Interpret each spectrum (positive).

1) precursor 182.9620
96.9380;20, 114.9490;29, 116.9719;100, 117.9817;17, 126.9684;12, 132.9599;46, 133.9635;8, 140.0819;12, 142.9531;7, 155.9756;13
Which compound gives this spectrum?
Likely inorganic or metal-containing ion. (p = 0.80). Retention time: 729 s.

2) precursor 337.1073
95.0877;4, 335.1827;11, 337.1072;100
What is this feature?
Tentative composition C20H17O5+. May be an in-source fragment. Retention time: 638 s.

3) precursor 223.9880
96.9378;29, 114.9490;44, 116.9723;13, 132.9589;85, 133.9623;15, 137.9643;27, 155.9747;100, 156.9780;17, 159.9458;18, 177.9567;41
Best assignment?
Likely inorganic or metal-containing ion. (p = 0.80). Retention time: 728 s.

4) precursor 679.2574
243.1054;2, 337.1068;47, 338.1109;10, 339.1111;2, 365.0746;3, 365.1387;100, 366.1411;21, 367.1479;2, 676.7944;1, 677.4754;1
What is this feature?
Ranked ion formulas (unconfirmed): C33H43O15+ (score 0.23, explains 93%). Retention time: 638 s.

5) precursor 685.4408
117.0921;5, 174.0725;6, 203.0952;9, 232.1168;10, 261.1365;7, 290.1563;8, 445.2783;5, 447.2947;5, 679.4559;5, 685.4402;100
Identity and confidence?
Tentative composition C42H63NaO4P+. This ion alone may not settle the call. Retention time: 683 s.

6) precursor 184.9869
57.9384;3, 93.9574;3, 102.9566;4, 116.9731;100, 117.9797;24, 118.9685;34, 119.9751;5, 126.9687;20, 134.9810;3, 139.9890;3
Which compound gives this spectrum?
Likely inorganic or metal-containing ion. (p = 0.80). Retention time: 643 s.

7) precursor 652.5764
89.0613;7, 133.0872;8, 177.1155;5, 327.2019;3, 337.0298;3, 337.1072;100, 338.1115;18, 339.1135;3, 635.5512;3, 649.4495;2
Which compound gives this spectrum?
Ion C36H78NO8+, likely [M+NH4]+ of C36H74O8; structure open. Retention time: 635 s.

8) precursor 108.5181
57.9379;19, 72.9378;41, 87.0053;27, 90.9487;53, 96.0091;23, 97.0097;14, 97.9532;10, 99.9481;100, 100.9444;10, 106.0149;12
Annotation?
Likely inorganic or metal-containing ion. This scan alone may not settle the call. (p = 0.78). Retention time: 735 s.

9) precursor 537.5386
281.2975;17 C18H37N2+, 282.2809;100 C18H36NO+, 283.2847;21, 299.3075;24 C18H39N2O+, 300.3130;5, 336.8061;4, 381.8031;5, 426.8023;5, 489.8117;2, 537.5369;4 C34H69N2O2+ precursor
Identity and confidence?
Tentatively N-[2-(hexadecanoylamino)ethyl]hexadecanamide, CCCCCCCCCCCCCCCC(=O)NCCNC(=O)CCCCCCCCCCCCCCC or a related isomer (C34H68N2O2, [M+H]+). Likely class: Fatty Acyls. (p = 0.66). Retention time: 679 s.
Chance of each structure for C34H68N2O2 [M+H]+: 66% N-[2-(hexadecanoylamino)ethyl]hexadecanamide, CCCCCCCCCCCCCCCC(=O)NCCNC(=O)CCCCCCCCCCCCCCC; 34% other

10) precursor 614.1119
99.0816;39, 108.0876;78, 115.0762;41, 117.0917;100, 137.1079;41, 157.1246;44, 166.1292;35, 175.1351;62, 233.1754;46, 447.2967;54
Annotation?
No annotation. Retention time: 642 s.

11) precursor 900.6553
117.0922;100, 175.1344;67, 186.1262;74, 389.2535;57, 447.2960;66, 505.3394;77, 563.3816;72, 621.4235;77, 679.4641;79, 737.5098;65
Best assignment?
Unknown. Retention time: 632 s.

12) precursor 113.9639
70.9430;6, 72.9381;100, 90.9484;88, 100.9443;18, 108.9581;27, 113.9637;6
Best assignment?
Likely inorganic or metal-containing ion. (p = 0.80). Retention time: 744 s.

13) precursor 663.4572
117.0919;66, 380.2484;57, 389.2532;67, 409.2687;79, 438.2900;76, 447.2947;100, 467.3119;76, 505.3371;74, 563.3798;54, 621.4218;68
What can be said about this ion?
The ion is C42H64O4P+. This scan alone may not settle the call. Retention time: 683 s.

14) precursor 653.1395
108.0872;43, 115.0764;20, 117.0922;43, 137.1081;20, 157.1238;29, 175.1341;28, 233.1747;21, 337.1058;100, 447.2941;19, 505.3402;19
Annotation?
No confident match or formula. Retention time: 676 s.

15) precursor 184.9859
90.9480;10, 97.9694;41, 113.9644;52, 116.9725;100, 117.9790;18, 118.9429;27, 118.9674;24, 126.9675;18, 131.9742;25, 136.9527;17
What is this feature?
Likely inorganic or metal-containing ion. This scan alone may not settle the call. (p = 0.65). Retention time: 735 s.

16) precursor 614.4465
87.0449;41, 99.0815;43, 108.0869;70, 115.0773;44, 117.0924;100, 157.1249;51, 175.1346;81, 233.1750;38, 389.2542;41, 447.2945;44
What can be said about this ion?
Fragments with one fitting formula: 87.0449 C4H7O2+. Retention time: 643 s.

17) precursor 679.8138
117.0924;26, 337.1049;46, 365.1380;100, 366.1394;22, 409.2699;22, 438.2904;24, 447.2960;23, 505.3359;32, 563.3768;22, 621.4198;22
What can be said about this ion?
Unknown. Retention time: 691 s.

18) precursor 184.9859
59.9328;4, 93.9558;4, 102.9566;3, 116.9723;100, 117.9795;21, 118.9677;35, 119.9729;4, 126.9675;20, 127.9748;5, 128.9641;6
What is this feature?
Likely inorganic or metal-containing ion. (p = 0.80). Retention time: 713 s.

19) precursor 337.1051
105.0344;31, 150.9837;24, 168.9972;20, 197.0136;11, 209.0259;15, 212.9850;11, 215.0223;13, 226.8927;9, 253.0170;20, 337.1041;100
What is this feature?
Tentative composition C18H18NaO5+. This scan alone may not settle the call. Retention time: 749 s.

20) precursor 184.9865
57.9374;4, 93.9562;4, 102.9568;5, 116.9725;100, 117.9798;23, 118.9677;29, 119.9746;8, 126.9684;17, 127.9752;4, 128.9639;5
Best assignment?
Likely inorganic or metal-containing ion. (p = 0.80). Retention time: 677 s.

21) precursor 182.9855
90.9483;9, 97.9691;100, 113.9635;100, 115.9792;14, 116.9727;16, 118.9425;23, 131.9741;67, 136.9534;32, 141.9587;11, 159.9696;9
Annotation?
Likely inorganic or metal-containing ion. (p = 0.80). Retention time: 747 s.

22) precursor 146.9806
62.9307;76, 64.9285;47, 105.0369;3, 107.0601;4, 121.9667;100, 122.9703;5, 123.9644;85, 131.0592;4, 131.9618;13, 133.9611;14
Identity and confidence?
Likely inorganic or metal-containing ion. (p = 0.80). Retention time: 731 s.

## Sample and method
Organism: Homo sapiens
MS platform: maXis
Preparation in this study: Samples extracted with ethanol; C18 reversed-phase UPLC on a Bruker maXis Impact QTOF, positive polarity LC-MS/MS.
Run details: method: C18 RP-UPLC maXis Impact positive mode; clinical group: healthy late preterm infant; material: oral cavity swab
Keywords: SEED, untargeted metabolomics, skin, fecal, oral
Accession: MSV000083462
